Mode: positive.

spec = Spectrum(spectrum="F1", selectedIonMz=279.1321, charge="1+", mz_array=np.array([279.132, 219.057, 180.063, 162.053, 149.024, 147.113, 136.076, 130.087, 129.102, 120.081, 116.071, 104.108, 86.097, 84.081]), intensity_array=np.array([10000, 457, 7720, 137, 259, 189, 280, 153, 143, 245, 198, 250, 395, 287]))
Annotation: Tentative composition C12H20N2NaO4+. This ion alone may not settle the call. Confidence 0.53. Elutes at 3.1 min.
Assigned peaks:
  279.132 C12H20N2NaO4+ precursor
  180.063 C7H11NNaO3+ (loss of C5H9NO)
  86.097 C5H12N+ (loss of C7H8NNaO4)

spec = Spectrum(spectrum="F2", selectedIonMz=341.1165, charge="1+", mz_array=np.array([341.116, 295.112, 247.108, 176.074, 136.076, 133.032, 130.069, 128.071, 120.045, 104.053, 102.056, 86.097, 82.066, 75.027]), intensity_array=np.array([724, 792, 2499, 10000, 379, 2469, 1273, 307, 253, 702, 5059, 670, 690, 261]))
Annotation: Tentative composition C15H21N2O5S+. Confidence 0.60. Elutes at 3.3 min.
Assigned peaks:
  341.116 C15H21N2O5S+ precursor
  295.112 C14H19N2O3S+ (loss of CH2O2)
  247.108 C13H15N2O3+ (loss of C2H6O2S)
  176.074 C7H14NO2S+ (loss of C8H7NO3)
  133.032 C5H9O2S+
  130.069 C6H12NS+
  104.053 C4H10NS+
  102.056 C4H8NO2+
  86.097 C5H12N+
  82.066 C5H8N+

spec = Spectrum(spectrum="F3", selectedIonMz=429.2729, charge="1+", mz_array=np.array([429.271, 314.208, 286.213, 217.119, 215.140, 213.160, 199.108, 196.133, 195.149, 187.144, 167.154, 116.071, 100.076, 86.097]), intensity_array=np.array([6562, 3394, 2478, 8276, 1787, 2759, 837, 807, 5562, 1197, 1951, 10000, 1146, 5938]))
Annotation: C20H37N4O6+; most likely C20H36N4O6 as [M+H]+. No structure assigned. Confidence 0.85. Elutes at 3.4 min.
Assigned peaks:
  429.271 C20H37N4O6+ precursor
  314.208 C15H28N3O4+ (loss of C5H9NO2)
  286.213 C14H28N3O3+ (loss of C6H9NO3)
  217.119 C9H17N2O4+
  215.140 C10H19N2O3+
  213.160 C11H21N2O2+
  199.108 C9H15N2O3+
  196.133 C11H18NO2+
  195.149 C11H19N2O+
  187.144 C9H19N2O2+
  167.154 C10H19N2+
  116.071 C5H10NO2+
  100.076 C5H10NO+
  86.097 C5H12N+

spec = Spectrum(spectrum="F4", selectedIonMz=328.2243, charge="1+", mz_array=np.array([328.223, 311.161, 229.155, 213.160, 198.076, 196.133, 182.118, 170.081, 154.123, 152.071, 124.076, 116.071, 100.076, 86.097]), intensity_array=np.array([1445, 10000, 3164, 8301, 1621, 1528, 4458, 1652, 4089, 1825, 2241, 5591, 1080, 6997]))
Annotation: C16H30N3O4+; most likely C16H29N3O4 as [M+H]+. No structure assigned. Confidence 0.90. Elutes at 3.6 min.
Assigned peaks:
  328.223 C16H30N3O4+ precursor
  229.155 C11H21N2O3+ (loss of C5H9NO)
  213.160 C11H21N2O2+ (loss of C5H9NO2)
  198.076 C9H12NO4+ (loss of C7H18N2)
  196.133 C11H18NO2+ (loss of C5H12N2O2)
  182.118 C10H16NO2+ (loss of C6H14N2O2)
  170.081 C8H12NO3+ (loss of C8H18N2O)
  154.123 C9H16NO+ (loss of C7H14N2O3)
  152.071 C8H10NO2+ (loss of C8H20N2O2)
  124.076 C7H10NO+
  116.071 C5H10NO2+
  100.076 C5H10NO+
  86.097 C5H12N+
Structure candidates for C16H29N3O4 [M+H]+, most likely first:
  Val-Leu-Pro, CC(C)CC(NC(=O)C(N)C(C)C)C(=O)N1CCCC1C(=O)O, p=15%
  Val-Ile-Pro, CCC(C)C(NC(=O)C(N)C(C)C)C(=O)N1CCCC1C(=O)O, p=10%
  Ile-Val-Pro, CCC(C)C(N)C(=O)NC(C(=O)N1CCCC1C(=O)O)C(C)C, p=5%
  Leu-Val-Pro, CC(C)CC(N)C(=O)NC(C(=O)N1CCCC1C(=O)O)C(C)C, p=5%
  not listed, p=65%

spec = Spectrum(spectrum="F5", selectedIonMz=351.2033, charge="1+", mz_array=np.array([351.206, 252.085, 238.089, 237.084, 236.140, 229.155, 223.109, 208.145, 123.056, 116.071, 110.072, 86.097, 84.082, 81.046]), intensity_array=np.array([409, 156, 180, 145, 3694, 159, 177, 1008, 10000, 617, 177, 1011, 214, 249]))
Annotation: C17H27N4O4+; most likely C17H26N4O4 as [M+H]+. No structure assigned. Class: Carboxylic acids and derivatives. Confidence 0.79. Elutes at 3.7 min.
Assigned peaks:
  351.206 C17H27N4O4+ precursor
  236.140 C12H18N3O2+ (loss of C5H9NO2)
  208.145 C11H18N3O+ (loss of C6H9NO3)
  123.056 C6H7N2O+
  116.071 C5H10NO2+
  86.097 C5H12N+

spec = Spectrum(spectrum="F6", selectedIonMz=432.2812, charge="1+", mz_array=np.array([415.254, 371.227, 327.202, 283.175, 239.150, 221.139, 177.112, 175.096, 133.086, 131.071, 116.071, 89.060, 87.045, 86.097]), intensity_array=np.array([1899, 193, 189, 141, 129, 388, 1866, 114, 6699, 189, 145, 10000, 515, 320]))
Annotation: Likely Nonaethylene glycol, OCCOCCOCCOCCOCCOCCOCCOCCOCCO (C18H38O10, [M+NH4]+). Class: Organooxygen compounds. Confidence 0.88. Elutes at 3.7 min.
Assigned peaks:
  415.254 C18H39O10+ (loss of NH3)
  177.112 C8H17O4+ (piece *CCOCCOCCOCCO)
  133.086 C6H13O3+ (piece *CCOCCOCCO)
  89.060 C4H9O2+ (piece *CCOCCO)
  87.045 C4H7O2+
Structure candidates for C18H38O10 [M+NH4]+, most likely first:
  Nonaethylene glycol, OCCOCCOCCOCCOCCOCCOCCOCCOCCO, p=88%
  not listed, p=12%

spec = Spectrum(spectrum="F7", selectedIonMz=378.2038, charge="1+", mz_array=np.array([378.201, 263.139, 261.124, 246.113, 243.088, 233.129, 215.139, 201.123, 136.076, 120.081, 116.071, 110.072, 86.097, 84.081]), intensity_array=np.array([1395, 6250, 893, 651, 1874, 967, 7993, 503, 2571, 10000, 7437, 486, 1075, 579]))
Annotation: Tentative composition C19H28N3O5+. Confidence 0.66. Elutes at 3.8 min.
Assigned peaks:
  378.201 C19H28N3O5+ precursor
  263.139 C14H19N2O3+ (loss of C5H9NO2)
  261.124 C14H17N2O3+ (loss of C5H11NO2)
  246.113 C14H16NO3+ (loss of C5H12N2O2)
  233.129 C13H17N2O2+ (loss of C6H11NO3)
  215.139 C10H19N2O3+ (loss of C9H9NO2)
  201.123 C9H17N2O3+ (loss of C10H11NO2)
  136.076 C8H10NO+
  120.081 C8H10N+
  116.071 C5H10NO2+
  110.072 C5H8N3+
  86.097 C5H12N+
  84.081 C5H10N+

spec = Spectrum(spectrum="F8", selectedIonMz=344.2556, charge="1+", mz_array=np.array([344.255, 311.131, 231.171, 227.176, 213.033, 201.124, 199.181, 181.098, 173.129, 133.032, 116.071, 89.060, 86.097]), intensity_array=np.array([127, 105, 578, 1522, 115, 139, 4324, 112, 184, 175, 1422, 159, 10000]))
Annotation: [M+H]+ of C17H33N3O4; a weak lead is Leu-Ile-Val, CCC(C)C(NC(=O)C(N)CC(C)C)C(=O)NC(C(=O)O)C(C)C or something close to it. Confidence 0.52. Elutes at 3.9 min.
Assigned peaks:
  344.255 C17H34N3O4+ precursor
  231.171 C11H23N2O3+ (loss of C6H11NO)
  227.176 C12H23N2O2+ (loss of C5H11NO2)
  199.181 C11H23N2O+ (loss of C6H11NO3)
  116.071 C5H10NO2+
  86.097 C5H12N+
Structure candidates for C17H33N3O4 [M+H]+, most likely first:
  Ile-Ile-Val, CCC(C)C(N)C(=O)NC(C(=O)NC(C(=O)O)C(C)C)C(C)CC, p=18%
  Leu-Ile-Val, CCC(C)C(NC(=O)C(N)CC(C)C)C(=O)NC(C(=O)O)C(C)C, p=7%
  Ile-Leu-Val, CCC(C)C(N)C(=O)NC(CC(C)C)C(=O)NC(C(=O)O)C(C)C, p=7%
  Leu-Leu-Val, CC(C)CC(N)C(=O)NC(CC(C)C)C(=O)NC(C(=O)O)C(C)C, p=5%
  not listed, p=63%

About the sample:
Sample origin: Mus musculus
Mass spectrometer: Q Exactive
Preparation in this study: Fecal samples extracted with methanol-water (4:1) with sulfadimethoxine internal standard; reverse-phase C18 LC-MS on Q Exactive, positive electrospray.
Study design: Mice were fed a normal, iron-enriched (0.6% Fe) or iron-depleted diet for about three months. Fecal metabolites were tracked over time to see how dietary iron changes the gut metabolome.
Sample: method: C18 reverse phase, positive ESI, Q Exactive; health: healthy; material: feces; extract: methanol-water (4:1)
Project: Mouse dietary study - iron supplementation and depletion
